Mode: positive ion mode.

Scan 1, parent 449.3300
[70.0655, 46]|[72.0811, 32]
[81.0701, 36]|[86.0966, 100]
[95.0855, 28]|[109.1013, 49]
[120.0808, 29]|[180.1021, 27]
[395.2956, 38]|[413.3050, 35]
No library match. No confident formula. Fragments with one fitting formula: 120.0808 C8H10N+, 109.1013 C8H13+, 95.0855 C7H11+, 86.0966 C5H12N+, 81.0701 C6H9+, 72.0811 C4H10N+, 70.0655 C4H8N+. tR 2.9 min.

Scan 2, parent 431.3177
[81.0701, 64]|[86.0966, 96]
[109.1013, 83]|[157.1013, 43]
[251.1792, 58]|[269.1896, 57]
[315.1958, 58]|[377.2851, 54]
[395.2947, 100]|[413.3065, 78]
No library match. No confident formula. Neutral losses: H2O to 413.3065, 3 H2O to 377.2851. Fragments with one fitting formula: 157.1013 C12H13+, 109.1013 C8H13+, 86.0966 C5H12N+, 81.0701 C6H9+. tR 2.9 min.

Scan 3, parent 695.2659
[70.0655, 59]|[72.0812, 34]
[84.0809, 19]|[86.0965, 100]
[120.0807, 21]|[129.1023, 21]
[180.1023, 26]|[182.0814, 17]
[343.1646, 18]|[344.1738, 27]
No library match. No confident formula. Fragments with one fitting formula: 120.0807 C8H10N+, 86.0965 C5H12N+, 84.0809 C5H10N+, 72.0812 C4H10N+, 70.0655 C4H8N+. tR 2.9 min.

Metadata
Source: Rattus norvegicus
Mass spectrometer: Q Exactive
Material: feces
Dataset: ONR RatStudy
Keywords: Sleep Deprivation
MassIVE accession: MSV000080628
